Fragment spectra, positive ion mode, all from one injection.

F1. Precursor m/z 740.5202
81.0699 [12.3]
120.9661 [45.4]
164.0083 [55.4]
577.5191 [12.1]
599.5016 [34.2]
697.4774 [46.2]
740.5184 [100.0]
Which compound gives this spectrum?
Ion C39H76NNaO8P+, likely [M+Na]+ of C39H76NO8P; structure open. Class: Glycerophospholipids.
Assigned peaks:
- m/z 81.0699 C6H9+
- m/z 164.0083 C2H8NNaO4P+
- m/z 577.5191 C37H69O4+
- m/z 599.5016 C37H68NaO4+
- m/z 697.4774 C37H71NaO8P+
- m/z 740.5184 C39H76NNaO8P+ (precursor)

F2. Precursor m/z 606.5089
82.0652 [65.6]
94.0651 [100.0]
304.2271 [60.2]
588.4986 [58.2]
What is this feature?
Best ion formula, uncertain: C37H68NO5+.
Assigned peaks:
- m/z 82.0652 C5H8N+
- m/z 94.0651 C6H8N+
- m/z 304.2271 C19H30NO2+
- m/z 588.4986 C37H66NO4+

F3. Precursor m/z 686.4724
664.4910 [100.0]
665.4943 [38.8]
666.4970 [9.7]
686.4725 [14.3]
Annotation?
Composition C35H70NNaO8P+; not identified further. A better scan would help confirm this. Some main peaks are unassigned, so the spectrum may be mixed.

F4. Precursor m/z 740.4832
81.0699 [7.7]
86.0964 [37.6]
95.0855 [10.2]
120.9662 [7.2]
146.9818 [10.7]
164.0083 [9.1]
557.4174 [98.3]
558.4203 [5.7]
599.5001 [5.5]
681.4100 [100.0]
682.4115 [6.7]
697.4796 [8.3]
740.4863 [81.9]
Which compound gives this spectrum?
Tentatively the lipid PC 30:2;O (C38H72NO9P, [M+Na]+).
Assigned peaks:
- m/z 81.0699 C6H9+
- m/z 86.0964 C5H12N+
- m/z 95.0855 C7H11+
- m/z 146.9818 C2H5NaO4P+
- m/z 164.0083 C2H8NNaO4P+
- m/z 599.5001 C37H68NaO4+
- m/z 681.4100 C35H63NaO9P+
- m/z 697.4796 C37H71NaO8P+
- m/z 740.4863 C38H72NNaO9P+ (precursor)

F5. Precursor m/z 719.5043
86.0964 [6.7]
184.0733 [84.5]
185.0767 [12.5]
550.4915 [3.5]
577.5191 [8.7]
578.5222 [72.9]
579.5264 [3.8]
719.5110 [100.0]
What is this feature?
Likely the lipid PS 32:0 (C38H74NO10P, [M+H-H2O]+). What was isolated is the M+1 isotope of that ion.

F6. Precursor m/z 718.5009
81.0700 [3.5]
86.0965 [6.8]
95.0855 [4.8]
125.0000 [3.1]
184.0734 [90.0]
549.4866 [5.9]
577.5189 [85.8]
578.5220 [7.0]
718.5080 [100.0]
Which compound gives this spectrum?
Ranked ion formulas (unconfirmed): C38H73NO9P+ 0.90. The first would be C38H72NO9P as [M+H]+. Under C38H73NO9P+: main product ions: 577.5189 C37H69O4+, 549.4866 C35H65O4+, 184.0734 C5H15NO4P+, 95.0855 C7H11+, 86.0965 C5H12N+.

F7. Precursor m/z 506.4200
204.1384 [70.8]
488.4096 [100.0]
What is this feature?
Composition C31H56NO4+; not identified further.
Assigned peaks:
- m/z 204.1384 C13H18NO+
- m/z 488.4096 C31H54NO3+

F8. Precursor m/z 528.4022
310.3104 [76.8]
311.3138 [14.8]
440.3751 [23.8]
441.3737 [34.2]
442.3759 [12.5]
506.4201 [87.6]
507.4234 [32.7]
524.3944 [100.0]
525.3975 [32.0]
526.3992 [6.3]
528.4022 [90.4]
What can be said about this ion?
Composition C31H55NNaO4+; not identified further. Another ion of the same compound would help confirm this.

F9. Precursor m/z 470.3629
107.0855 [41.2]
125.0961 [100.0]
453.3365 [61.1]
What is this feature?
Composition C30H48NO3+; not identified further. Class: Prenol lipids.
Assigned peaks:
- m/z 107.0855 C8H11+
- m/z 125.0961 C8H13O+
- m/z 453.3365 C30H45O3+

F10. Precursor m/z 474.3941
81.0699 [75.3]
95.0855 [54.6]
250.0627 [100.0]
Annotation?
Ion C30H52NO3+, likely [M+NH4]+ of C30H48O3; structure open.
Assigned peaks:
- m/z 81.0699 C6H9+
- m/z 95.0855 C7H11+

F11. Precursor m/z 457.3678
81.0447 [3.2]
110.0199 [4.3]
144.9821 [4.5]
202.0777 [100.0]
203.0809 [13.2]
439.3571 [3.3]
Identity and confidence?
Composition C30H49O3+; not identified further. A better scan would help confirm this.

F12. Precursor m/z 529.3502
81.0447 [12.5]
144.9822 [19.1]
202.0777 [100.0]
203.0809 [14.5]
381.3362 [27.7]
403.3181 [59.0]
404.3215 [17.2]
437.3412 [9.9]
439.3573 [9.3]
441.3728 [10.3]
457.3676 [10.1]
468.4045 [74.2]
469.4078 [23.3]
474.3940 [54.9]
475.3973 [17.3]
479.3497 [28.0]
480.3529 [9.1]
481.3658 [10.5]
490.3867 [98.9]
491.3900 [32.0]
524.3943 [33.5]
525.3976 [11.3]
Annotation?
Best ion formula, uncertain: C30H50NaO6+. Another ion of the same compound would help confirm this. Some main peaks are unassigned, so the spectrum may be mixed.

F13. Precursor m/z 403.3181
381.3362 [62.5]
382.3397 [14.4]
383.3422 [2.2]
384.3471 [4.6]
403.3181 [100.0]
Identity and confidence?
Composition C24H44NaO3+; not identified further. Another ion of the same compound would help confirm this.

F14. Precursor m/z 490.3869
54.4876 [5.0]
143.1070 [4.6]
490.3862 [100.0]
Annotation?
Best ion formula, uncertain: C28H53NNaO4+. Another ion of the same compound would help confirm this.

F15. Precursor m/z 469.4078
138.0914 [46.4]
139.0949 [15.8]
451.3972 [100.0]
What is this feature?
Composition C28H54NO4+; not identified further. What was isolated is the M+1 isotope of that ion.
